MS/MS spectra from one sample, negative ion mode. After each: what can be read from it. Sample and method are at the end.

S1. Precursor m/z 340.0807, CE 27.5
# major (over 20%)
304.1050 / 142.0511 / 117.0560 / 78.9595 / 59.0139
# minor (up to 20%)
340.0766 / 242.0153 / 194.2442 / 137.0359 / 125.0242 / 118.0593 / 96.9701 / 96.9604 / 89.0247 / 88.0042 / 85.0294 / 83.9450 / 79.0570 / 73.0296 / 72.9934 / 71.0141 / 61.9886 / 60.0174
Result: Neutral losses: HCl to 304.1050. Fragments with one fitting formula: 142.0511 C6H8NO3-, 117.0560 C5H9O3-, 89.0247 C3H5O3-, 85.0294 C4H5O2-, 71.0141 C3H3O2-, 59.0139 C2H3O2-.

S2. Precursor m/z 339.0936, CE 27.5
# major (over 20%)
133.0507 [C5H9O4-] / 78.9590 / 71.0138 [C3H3O2-] / 59.0138 [C2H3O2-]
# minor (up to 20%)
241.0123 / 177.0770 [C7H13O5-] / 161.0459 [C6H9O5-] / 158.9254 / 147.0301 [C5H7O5-] / 133.0143 [C4H5O5-] / 115.0038 [C4H3O4-] / 113.0246 [C5H5O3-] / 101.0244 [C4H5O3-] / 96.9697 / 89.0243 [C3H5O3-] / 87.0087 [C3H3O3-] / 85.0295 [C4H5O2-] / 83.0138 [C4H3O2-] / 73.0294 [C3H5O2-]
Result: Ion formula probably C12H19O11-.

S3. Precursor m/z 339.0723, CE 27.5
# major (over 20%)
339.0725 [C15H15O9- precursor] / 177.0194 [C9H5O4-]
# minor (up to 20%)
159.0300 [C6H7O5-] / 141.0195 [C6H5O4-] / 133.0296 [C8H5O2-] / 129.0190 [C5H5O4-] / 115.0401 [C5H7O3-] / 109.0296 [C6H5O2-] / 85.0294 [C4H5O2-] / 59.0139 [C2H3O2-]
Result: Ion C15H15O9-, likely [M-H]- of C15H16O9; structure open.
Chance of each structure for C15H16O9 [M-H]-: O=c1ccoc2cc(OC3OC(CO)C(O)C(O)C3O)cc(O)c12 24% | O=c1ccc2c(O)cc(OC3OC(CO)C(O)C(O)C3O)cc2o1 8% | O=c1ccc2c(OC3OC(CO)C(O)C(O)C3O)cc(O)cc2o1 (in silico) 6% | O=c1cc(OC2OC(CO)C(O)C(O)C2O)c2cccc(O)c2o1 4% | none of these 58%

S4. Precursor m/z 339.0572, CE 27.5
# major (over 20%)
147.0301 [C5H7O5-] / 133.0143 [C4H5O5-] / 115.0037 [C4H3O4-] / 71.0138 [C3H3O2-]
# minor (up to 20%)
191.0372 / 133.0504 [C5H9O4-] / 129.0192 [C5H5O4-] / 87.0087 [C3H3O3-] / 85.0295 [C4H5O2-] / 72.9931 [C2HO3-]
Result: Ion formula probably C11H15O12-.

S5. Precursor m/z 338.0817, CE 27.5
# major (over 20%)
338.0834 [C14H16N3O5S- precursor] / 147.0301 [C5H7O5-] / 145.0144 [C5H5O5-] / 133.0508 [C5H9O4-] / 133.0145 [C4H5O5-] / 129.0193 [C5H5O4-] / 115.0044 [C4H3O4-] / 113.9960 [C4H2O4-•] / 101.0244 [C4H5O3-] / 87.0088 [C3H3O3-] / 85.0296 [C4H5O2-] / 78.9589 / 73.0294 [C3H5O2-] / 71.0139 [C3H3O2-] / 59.0138 [C2H3O2-] / 57.0345 [C3H5O-]
# minor (up to 20%)
278.0593 / 241.0126 / 204.0879 / 175.0203 [C8H5N3S-•] / 174.0173 / 164.0285 [C7H6N3S-] / 163.0253 / 146.0180 / 128.0074 / 127.0039 [C5H3O4-] / 119.0501 [C8H7O-] / 117.0198 [C4H5O4-] / 113.0246 [C5H5O3-] / 111.0088 [C5H3O3-] / 102.0278 / 99.0084 [C4H3O3-] / 89.0247 [C3H5O3-] / 83.0142 [C4H3O2-] / 72.9930 [C2HO3-] / 61.0104
Result: Ion formula probably C14H16N3O5S-.

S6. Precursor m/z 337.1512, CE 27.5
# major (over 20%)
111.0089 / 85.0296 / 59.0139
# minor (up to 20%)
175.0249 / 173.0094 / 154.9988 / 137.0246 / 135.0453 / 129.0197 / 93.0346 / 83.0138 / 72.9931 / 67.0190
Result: Ranked ion formulas (unconfirmed): C14H25O9- (score 0.69, explains 100%); C15H21N4O5- (score 0.20, explains 90%). If C14H25O9-: peaks explained: 175.0249 C6H7O6-, 173.0094 C6H5O6-, 137.0246 C7H5O3-, 135.0453 C8H7O2-, 129.0197 C5H5O4-, 111.0089 C5H3O3-, 93.0346 C6H5O-, 85.0296 C4H5O2-, 83.0138 C4H3O2-, 72.9931 C2HO3-, 67.0190 C4H3O-, 59.0139 C2H3O2-.

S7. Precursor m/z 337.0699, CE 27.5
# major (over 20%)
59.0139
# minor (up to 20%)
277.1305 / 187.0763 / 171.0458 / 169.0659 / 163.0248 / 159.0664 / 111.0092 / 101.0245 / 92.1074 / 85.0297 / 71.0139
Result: Ranked ion formulas (unconfirmed): C13H18ClO8- (score 0.08, explains 89%). Fragments with one fitting formula: 101.0245 C4H5O3-, 85.0297 C4H5O2-, 71.0139 C3H3O2-, 59.0139 C2H3O2-.

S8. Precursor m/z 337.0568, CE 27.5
# major (over 20%)
173.0091 [C6H5O6-] / 111.0089 [C5H3O3-]
# minor (up to 20%)
191.0197 [C6H7O7-] / 154.9987 / 129.0198 [C5H5O4-] / 85.0296 [C4H5O2-] / 72.9931 [C2HO3-] / 67.0190 [C4H3O-]
Result: [M-H]- of C15H14O9; a weak lead is O=C(O)CC(C(=O)O)C(OC(=O)C=Cc1ccc(O)cc1)C(=O)O or something close to it. Class: Carboxylic acids and derivatives.
Chance of each structure for C15H14O9 [M-H]-: O=C(O)CC(C(=O)O)C(OC(=O)C=Cc1ccc(O)cc1)C(=O)O 34% | O=C(O)CC(CC(=O)O)(OC(=O)C=Cc1ccc(O)cc1)C(=O)O (in silico) 4% | none of these 62%

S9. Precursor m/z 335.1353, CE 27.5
# major (over 20%)
113.0609 [C6H9O2-] / 59.0139 [C2H3O2-]
# minor (up to 20%)
167.0715 [C9H11O3-] / 137.0610 [C8H9O2-] / 113.0247 [C5H5O3-] / 101.0244 [C4H5O3-] / 89.0245 [C3H5O3-] / 71.0139 [C3H3O2-]
Result: Ion formula probably C14H23O9-.

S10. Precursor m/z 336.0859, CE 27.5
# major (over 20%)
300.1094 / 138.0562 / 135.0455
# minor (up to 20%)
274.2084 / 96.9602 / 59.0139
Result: Neutral losses: HCl to 300.1094. Fragments with one fitting formula: 138.0562 C7H8NO2-, 59.0139 C2H3O2-.

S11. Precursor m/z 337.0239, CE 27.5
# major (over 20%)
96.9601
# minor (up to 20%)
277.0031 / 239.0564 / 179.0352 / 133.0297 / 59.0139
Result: Ranked ion formulas (unconfirmed): C11H13O10S- (score 0.86, explains 100%). If right, neutral C11H14O10S, [M-H]-. If C11H13O10S-: fragments: 277.0031 C9H9O8S-, 239.0564 C11H11O6-, 179.0352 C9H7O4-, 133.0297 C8H5O2-, 96.9601 HO4S-, 59.0139 C2H3O2-.

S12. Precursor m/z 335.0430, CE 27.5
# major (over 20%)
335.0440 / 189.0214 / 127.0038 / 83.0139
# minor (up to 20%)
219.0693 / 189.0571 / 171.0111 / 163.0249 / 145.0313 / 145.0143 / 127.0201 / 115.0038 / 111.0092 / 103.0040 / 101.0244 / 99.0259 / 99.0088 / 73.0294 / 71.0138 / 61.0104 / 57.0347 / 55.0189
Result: Fragments with one fitting formula: 127.0038 C5H3O4-, 111.0092 C5H3O3-, 103.0040 C3H3O4-, 101.0244 C4H5O3-, 99.0088 C4H3O3-, 83.0139 C4H3O2-, 73.0294 C3H5O2-, 71.0138 C3H3O2-.

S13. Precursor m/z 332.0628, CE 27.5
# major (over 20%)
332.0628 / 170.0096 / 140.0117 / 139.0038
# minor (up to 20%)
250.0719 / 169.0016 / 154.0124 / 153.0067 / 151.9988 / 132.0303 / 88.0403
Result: Ranked ion formulas (unconfirmed): C12H14NO10- (score 0.64, explains 100%); C13H18NO5S2- (score 0.22, explains 100%). If right, neutral C12H15NO10, [M-H]-. If C12H14NO10-: assigned ions: 170.0096 C6H4NO5-, 132.0303 C4H6NO4-, 88.0403 C3H6NO2-. Neutral losses: C6H10O5 to 170.0096.

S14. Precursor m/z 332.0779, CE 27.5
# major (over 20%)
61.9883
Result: Ion formula probably C16H14NO7-.

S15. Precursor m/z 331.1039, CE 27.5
# major (over 20%)
168.0430 [C8H8O4-•] / 153.0195 [C7H5O4-]
# minor (up to 20%)
169.0507 [C8H9O4-] / 167.0350 [C8H7O4-] / 137.9961 / 125.0246 [C6H5O3-] / 110.0012
Result: [M-H]- of C14H20O9; a weak lead is Koaburaside, COc1cc(OC2OC(CO)C(O)C(O)C2O)cc(OC)c1O or something close to it. Class: Organooxygen compounds.
Chance of each structure for C14H20O9 [M-H]-: Koaburaside, COc1cc(OC2OC(CO)C(O)C(O)C2O)cc(OC)c1O 41% | Leonuriside A, COc1cc(O)cc(OC)c1OC1OC(CO)C(O)C(O)C1O 7% | none of these 52%

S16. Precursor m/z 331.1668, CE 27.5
# major (over 20%)
331.1666 [C18H23N2O4- precursor] / 144.0453 [C9H6NO-]
# minor (up to 20%)
287.0926 / 280.8076 / 255.1515 [C16H19N2O- (C2H4O3 lost)] / 228.1378 / 219.0775 [C11H11N2O3-] / 192.0387 / 185.0719 [C11H9N2O-] / 173.0711 / 163.0034 / 158.0611 [C10H8NO-] / 157.0533 [C10H7NO-•] / 132.0458 [C8H6NO-] / 85.0660 [C5H9O-] / 72.0092 [C2H2NO2-] / 59.0139 [C2H3O2-] / 57.0346 [C3H5O-]
Result: Ion formula probably C18H23N2O4-.

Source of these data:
Species named by the depositors: Cercis glabra
Acquired on: Q Exactive
Project: Reference metabolome of Cercis glabra, several tissues, redundant spectra removed
